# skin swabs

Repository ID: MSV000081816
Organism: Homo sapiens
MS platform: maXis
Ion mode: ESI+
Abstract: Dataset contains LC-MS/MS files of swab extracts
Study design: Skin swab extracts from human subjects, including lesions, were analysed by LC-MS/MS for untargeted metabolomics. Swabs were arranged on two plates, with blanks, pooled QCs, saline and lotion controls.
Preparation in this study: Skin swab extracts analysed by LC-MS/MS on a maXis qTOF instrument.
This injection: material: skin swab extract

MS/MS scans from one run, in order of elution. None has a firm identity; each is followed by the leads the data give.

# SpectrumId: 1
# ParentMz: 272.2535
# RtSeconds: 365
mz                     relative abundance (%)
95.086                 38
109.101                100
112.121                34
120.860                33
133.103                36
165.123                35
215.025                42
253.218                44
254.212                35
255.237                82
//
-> No confident formula. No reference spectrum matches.

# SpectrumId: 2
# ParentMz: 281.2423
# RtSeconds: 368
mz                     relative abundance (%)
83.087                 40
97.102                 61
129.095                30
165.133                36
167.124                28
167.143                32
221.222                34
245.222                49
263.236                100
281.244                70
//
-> Neutral losses: 2 H2O to 245.222, C2H4O2 to 221.222. No confident formula. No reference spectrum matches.

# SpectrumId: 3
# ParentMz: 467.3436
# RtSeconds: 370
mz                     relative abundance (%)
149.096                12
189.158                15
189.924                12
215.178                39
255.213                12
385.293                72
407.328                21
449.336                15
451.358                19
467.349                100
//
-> Neutral losses: H2O to 449.336. Ranked ion formulas (unconfirmed): C26H47N2O5+ (83% of fragment height). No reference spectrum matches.

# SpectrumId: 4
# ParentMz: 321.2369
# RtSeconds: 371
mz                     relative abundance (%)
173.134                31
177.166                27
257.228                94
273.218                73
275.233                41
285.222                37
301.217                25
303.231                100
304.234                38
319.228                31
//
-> Ion formula probably C20H31O3+. The selected precursor is its M+2 isotope peak.

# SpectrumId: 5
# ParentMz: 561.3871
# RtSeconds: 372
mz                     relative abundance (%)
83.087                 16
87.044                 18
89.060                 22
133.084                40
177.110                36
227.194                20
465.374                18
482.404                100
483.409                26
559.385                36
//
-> Fragments with one fitting formula: 89.060 C4H9O2+, 87.044 C4H7O2+, 83.087 C6H11+. Possible markers: 89.060 (polyethylene glycol unit). No confident formula. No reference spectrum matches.

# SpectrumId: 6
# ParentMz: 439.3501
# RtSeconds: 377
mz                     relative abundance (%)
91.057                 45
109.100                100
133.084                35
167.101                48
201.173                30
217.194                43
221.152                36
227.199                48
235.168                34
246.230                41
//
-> No confident formula. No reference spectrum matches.

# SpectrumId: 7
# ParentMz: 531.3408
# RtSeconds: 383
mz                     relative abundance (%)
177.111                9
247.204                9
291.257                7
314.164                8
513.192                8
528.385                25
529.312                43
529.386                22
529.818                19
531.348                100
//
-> No confident formula. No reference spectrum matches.

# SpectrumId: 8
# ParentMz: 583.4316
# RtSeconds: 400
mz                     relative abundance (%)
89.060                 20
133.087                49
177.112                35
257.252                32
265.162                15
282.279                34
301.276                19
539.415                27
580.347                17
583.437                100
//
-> Fragments with one fitting formula: 89.060 C4H9O2+. Possible markers: 89.060 (polyethylene glycol unit). No confident formula. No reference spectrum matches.

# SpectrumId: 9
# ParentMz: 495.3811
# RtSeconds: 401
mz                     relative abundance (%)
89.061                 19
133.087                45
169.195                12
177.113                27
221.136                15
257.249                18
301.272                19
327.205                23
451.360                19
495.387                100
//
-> Fragments with one fitting formula: 169.195 C12H25+, 89.061 C4H9O2+. Possible markers: 89.061 (polyethylene glycol unit). No confident formula. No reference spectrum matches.

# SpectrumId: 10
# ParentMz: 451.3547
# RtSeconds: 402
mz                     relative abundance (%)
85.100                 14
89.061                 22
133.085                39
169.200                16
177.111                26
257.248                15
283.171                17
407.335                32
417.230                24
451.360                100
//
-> Ion formula probably C31H47O2+. The call may need more than this one scan.

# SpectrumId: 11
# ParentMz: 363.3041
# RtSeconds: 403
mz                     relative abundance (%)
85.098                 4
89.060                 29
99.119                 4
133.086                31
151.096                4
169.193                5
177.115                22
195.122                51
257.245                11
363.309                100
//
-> Fragments with one fitting formula: 89.060 C4H9O2+. Possible markers: 89.060 (polyethylene glycol unit). No confident formula. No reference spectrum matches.

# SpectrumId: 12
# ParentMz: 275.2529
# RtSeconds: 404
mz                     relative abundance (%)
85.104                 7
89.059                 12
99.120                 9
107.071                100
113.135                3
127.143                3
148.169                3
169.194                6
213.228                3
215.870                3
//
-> Fragments with one fitting formula: 169.194 C12H25+. No confident formula. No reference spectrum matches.

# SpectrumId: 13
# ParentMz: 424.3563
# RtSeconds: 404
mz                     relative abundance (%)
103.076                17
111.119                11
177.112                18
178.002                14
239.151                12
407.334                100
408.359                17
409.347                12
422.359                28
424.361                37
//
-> No confident formula. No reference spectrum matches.

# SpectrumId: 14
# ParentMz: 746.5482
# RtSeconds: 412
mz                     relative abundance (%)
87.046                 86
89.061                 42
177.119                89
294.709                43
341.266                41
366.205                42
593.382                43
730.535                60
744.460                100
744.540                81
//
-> Fragments with one fitting formula: 89.061 C4H9O2+, 87.046 C4H7O2+. Possible markers: 89.061 (polyethylene glycol unit). No confident formula. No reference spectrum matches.

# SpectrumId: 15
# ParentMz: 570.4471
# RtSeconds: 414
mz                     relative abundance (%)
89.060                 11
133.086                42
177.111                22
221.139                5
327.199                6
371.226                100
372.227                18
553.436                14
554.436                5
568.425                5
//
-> Ion formula probably C36H60NO4+. A better scan would help confirm this.
